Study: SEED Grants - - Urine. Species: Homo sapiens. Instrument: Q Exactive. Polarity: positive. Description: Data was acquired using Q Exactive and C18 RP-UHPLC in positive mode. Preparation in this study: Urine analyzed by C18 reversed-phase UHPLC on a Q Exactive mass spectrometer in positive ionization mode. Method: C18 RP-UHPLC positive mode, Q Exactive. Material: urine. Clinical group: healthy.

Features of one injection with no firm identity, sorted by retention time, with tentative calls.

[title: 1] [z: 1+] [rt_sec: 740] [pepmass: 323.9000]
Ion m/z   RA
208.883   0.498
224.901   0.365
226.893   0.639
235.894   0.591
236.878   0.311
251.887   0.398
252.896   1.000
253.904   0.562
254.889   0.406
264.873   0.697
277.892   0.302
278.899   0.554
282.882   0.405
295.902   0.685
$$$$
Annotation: Likely inorganic or metal-containing ion. (p = 0.80)

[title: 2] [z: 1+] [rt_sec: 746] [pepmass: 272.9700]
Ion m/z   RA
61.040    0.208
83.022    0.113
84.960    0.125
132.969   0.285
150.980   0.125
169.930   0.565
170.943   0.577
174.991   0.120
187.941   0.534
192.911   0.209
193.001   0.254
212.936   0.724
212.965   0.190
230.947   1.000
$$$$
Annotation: Likely inorganic or metal-containing ion. (p = 0.80)

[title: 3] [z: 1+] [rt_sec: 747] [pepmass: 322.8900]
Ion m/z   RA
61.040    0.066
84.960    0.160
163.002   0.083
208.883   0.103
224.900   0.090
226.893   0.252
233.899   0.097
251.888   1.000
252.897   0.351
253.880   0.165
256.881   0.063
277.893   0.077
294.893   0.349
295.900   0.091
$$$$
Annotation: Likely inorganic or metal-containing ion. (p = 0.80)
